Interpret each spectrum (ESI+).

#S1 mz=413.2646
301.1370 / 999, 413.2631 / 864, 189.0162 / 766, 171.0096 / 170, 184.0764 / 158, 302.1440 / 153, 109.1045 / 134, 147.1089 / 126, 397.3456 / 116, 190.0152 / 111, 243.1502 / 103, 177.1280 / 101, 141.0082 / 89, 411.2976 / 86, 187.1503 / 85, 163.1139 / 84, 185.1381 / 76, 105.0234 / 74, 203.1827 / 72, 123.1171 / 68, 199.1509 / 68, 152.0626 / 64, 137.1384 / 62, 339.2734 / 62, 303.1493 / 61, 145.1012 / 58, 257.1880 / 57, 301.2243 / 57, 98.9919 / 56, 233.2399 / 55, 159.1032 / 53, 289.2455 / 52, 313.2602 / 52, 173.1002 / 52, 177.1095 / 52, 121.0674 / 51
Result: Tentatively Dioctyl Phthalate, CCCCCCCCOC(=O)c1ccccc1C(=O)OCCCCCCCC or a related isomer (C24H38O4, [M+Na]+). It comes off at 493 s.

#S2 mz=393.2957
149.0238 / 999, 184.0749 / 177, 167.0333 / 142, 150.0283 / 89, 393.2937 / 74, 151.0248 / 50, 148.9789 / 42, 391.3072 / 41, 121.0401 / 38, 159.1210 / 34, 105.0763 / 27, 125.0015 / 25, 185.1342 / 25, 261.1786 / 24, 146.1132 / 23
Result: Tentative composition C22H42NaO4+. A better scan would help confirm this. It comes off at 494 s.

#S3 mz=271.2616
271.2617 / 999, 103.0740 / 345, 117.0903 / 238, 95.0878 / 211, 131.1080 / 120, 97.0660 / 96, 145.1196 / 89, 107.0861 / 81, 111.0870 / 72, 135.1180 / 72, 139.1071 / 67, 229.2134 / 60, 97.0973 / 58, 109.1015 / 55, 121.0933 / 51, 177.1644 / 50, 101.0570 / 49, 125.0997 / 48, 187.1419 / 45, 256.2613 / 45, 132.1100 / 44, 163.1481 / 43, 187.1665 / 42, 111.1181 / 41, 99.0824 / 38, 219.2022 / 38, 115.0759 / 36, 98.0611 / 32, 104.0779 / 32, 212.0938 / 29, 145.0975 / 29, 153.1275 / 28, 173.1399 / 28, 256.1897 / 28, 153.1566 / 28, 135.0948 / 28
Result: [M+H]+ of C17H34O2; probably Methyl hexadecanoate, CCCCCCCCCCCCCCCC(=O)OC or a near isomer. It comes off at 500 s.

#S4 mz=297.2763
135.1167 / 999 <C10H15+>, 107.0848 / 889 <C8H11+>, 121.1026 / 805, 109.1025 / 643, 95.0844 / 630 <C7H11+>, 149.1303 / 604 <C11H17+>, 265.2564 / 326, 111.0808 / 320 <C7H11O+>, 97.0669 / 264, 205.1926 / 263, 163.1465 / 255 <C12H19+>, 97.1021 / 221 <C7H13+>, 247.2311 / 221, 121.0816 / 190, 265.2357 / 182, 191.1788 / 159, 177.1686 / 155, 97.0450 / 134, 153.1323 / 131, 96.0900 / 129, 125.0949 / 121 <C8H13O+>, 209.1822 / 111, 247.2009 / 110, 135.0790 / 98, 139.1079 / 96, 181.1478 / 90, 124.1202 / 87, 98.0967 / 86, 223.1965 / 86, 123.1228 / 85, 206.1915 / 84, 137.1346 / 83, 122.1022 / 82, 136.1199 / 81, 179.1768 / 81 <C13H23+>, 119.0829 / 76
Result: Tentatively the lipid FA 18:1 methyl ester (C19H36O2, [M+H]+). A better scan would help confirm this. It comes off at 503 s.

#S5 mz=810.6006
184.0728 / 999 <C5H15NO4P+>, 146.9811 / 349, 810.5900 / 119 <precursor>, 627.5269 / 109, 751.5218 / 97 <C43H76O8P+ (C3H9N lost)>, 605.5442 / 57, 628.5369 / 56, 752.5162 / 50 <C42H75NO8P+ (C4H10 lost)>, 185.0761 / 42, 625.5137 / 26, 164.9922 / 25, 606.5491 / 23
Result: Tentatively the lipid PC 38:4 (C46H84NO8P, [M+H]+). A better scan would help confirm this. It comes off at 505 s.

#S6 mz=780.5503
184.0725 / 999, 146.9818 / 335 <C2H5NaO4P+>, 597.4824 / 169, 780.5539 / 94 <precursor>, 185.0746 / 87, 721.4788 / 86 <C39H71NaO8P+ (C3H9N lost)>, 575.5036 / 84 <C37H67O4+>, 598.4857 / 53, 723.4942 / 51 <C39H73NaO8P+ (C3H7N lost)>, 599.4974 / 48, 722.4888 / 48, 576.5098 / 32, 577.5125 / 28, 186.0785 / 25, 600.5069 / 23, 239.2365 / 21, 164.9923 / 20
Result: Tentative composition C42H80NNaO8P+. Class: Glycerophospholipids. It comes off at 507 s.

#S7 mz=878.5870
810.5928 / 999, 146.9812 / 837 <C2H5NaO4P+>, 811.6023 / 524, 751.5234 / 442, 627.5329 / 420, 421.2255 / 328, 752.5287 / 307, 811.5552 / 294, 628.5394 / 251, 810.4197 / 171, 808.5823 / 153, 165.0000 / 122 <C2H6NaO7+>, 753.5405 / 118, 305.9817 / 116, 812.5796 / 115, 184.0708 / 114, 761.4829 / 100, 184.0494 / 98, 750.5146 / 93, 605.5370 / 89, 265.2575 / 87, 625.5167 / 79, 226.9558 / 78, 629.5189 / 78, 605.4895 / 78, 641.5193 / 72, 506.3219 / 69, 780.5630 / 68, 175.9701 / 66 <C2H4NNaO5P+>, 520.7513 / 62, 537.4037 / 62, 467.2602 / 60, 627.3616 / 60, 811.4714 / 60, 396.9138 / 59, 763.5054 / 59
Result: Tentative composition C47H86NNaO10P+. Another ion of the same compound would help confirm this. It comes off at 515 s.

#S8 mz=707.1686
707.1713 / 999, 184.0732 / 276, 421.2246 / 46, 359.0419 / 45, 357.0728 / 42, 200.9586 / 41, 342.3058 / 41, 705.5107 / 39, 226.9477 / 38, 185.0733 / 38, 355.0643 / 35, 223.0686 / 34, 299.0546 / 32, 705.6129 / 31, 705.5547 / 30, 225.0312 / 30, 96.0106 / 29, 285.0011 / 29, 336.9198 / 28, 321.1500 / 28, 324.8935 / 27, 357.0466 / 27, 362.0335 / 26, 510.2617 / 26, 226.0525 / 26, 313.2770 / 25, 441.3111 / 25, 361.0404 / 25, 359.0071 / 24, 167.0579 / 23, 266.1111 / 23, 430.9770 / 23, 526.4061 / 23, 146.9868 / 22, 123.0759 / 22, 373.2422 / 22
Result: Reads as siloxane background ion. A better scan would help confirm this. It comes off at 516 s.

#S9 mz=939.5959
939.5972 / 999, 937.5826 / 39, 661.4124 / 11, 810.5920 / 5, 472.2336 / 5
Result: Tentative composition C51H88O13P+. A better scan would help confirm this. It comes off at 518 s.

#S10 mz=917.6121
415.1732 / 999 <C23H27O7+>, 527.3001 / 909 <C31H43O7+>, 471.2364 / 847 <C27H35O7+>, 528.3015 / 308, 416.1754 / 297, 472.2383 / 266, 563.2280 / 258 <C32H35O9+>, 259.1691 / 210 <C17H23O2+>, 581.2415 / 182, 619.2913 / 175 <C36H43O9+>, 637.3031 / 139 <C36H45O10+>, 675.3547 / 129 <C40H51O9+>, 731.4162 / 124 <C44H59O9+>, 564.2286 / 90, 780.5466 / 90, 219.1708 / 89, 582.2446 / 77, 163.1119 / 76 <C11H15O+>, 693.3582 / 72 <C40H53O10+>, 676.3505 / 66, 146.9827 / 65, 260.1669 / 64, 732.4128 / 63, 417.1806 / 62, 149.0566 / 59, 583.3588 / 57 <C35H51O7+>, 267.1255 / 57, 529.3076 / 53, 675.2704 / 47, 473.2401 / 44, 620.3058 / 44, 639.4383 / 43, 782.5756 / 40, 583.3250 / 40, 323.1769 / 39, 220.1722 / 39
Result: [M+H]+ of C56H84O10; best candidate, uncertain: CC(C)(C)c1cc(CCC(=O)OCC(CO)(COC(=O)CCc2cc(C(C)(C)C)c(O)c(C(C)(C)C)c2)COC(=O)CCc2cc(C(C)(C)C)c(O)c(C(C)(C)C)c2)cc(C(C)(C)C)c1O. A better scan would help confirm this. It comes off at 518 s.
Ranked candidates for C56H84O10 [M+H]+: CC(C)(C)c1cc(CCC(=O)OCC(CO)(COC(=O)CCc2cc(C(C)(C)C)c(O)c(C(C)(C)C)c2)COC(=O)CCc2cc(C(C)(C)C)c(O)c(C(C)(C)C)c2)cc(C(C)(C)C)c1O: 0.66 | something else: 0.34

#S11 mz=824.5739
184.0721 / 999 <C5H15NO4P+>, 641.5030 / 345, 765.5063 / 248 <C43H74O9P+ (C3H9N lost)>, 146.9803 / 167, 824.5772 / 136 <precursor>, 642.5236 / 135, 766.5104 / 88, 639.4941 / 48, 643.4866 / 41, 767.5090 / 36, 481.2328 / 33, 765.3933 / 33, 640.4523 / 27, 186.0704 / 26, 641.3763 / 25, 185.0774 / 24, 421.2317 / 23, 767.4473 / 23, 808.6004 / 22, 605.5727 / 20, 822.7296 / 20
Result: Likely the lipid PC 38:5;O (C46H82NO9P, [M+H]+). It comes off at 522 s.

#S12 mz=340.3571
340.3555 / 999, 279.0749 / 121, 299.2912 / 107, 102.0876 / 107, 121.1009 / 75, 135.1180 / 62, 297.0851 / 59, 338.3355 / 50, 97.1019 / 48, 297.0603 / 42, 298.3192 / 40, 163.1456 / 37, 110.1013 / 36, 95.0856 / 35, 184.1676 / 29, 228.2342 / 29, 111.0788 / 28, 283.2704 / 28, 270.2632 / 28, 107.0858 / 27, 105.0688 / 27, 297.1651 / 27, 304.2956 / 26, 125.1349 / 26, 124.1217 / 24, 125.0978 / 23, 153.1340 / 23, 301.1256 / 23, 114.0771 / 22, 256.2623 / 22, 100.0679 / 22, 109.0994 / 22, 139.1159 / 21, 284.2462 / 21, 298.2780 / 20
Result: The ion is C22H46NO+. A better scan would help confirm this. It comes off at 525 s.

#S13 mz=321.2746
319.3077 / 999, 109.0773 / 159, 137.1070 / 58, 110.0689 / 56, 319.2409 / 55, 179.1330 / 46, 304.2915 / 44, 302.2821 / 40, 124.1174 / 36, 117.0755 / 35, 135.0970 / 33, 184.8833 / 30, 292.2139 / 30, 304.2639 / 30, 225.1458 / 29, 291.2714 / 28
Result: Tentative composition C19H38NaO2+. Another ion of the same compound would help confirm this. Some main peaks are unassigned, so the spectrum may be mixed. It comes off at 526 s.

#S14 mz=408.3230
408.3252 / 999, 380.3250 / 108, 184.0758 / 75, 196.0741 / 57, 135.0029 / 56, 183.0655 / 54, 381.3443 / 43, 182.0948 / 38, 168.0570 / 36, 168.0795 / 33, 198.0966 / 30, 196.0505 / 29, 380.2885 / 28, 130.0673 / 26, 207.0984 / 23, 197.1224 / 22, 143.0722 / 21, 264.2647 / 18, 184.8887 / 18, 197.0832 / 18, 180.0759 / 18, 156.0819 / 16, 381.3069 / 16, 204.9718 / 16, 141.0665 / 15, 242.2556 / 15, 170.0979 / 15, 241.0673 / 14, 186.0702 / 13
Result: Losses from the precursor: CO to 380.3250. Formula candidates: C21H47NO4P+, score 0.32. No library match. It comes off at 528 s.

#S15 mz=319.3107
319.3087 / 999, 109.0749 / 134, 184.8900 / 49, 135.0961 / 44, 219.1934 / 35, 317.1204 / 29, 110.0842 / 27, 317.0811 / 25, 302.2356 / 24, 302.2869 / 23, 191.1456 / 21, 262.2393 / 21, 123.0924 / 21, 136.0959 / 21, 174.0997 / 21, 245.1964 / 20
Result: Tentative composition C21H39N2+. A better scan would help confirm this. It comes off at 529 s.

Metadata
Source given for the study: animalia
Acquired on: maXis
Preparation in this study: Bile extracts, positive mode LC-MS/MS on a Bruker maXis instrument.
Material: bile
Method: positive mode LC-MS/MS, maXis
Study: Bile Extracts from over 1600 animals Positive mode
Keywords: Bile Acids, Animals, Bile Salts
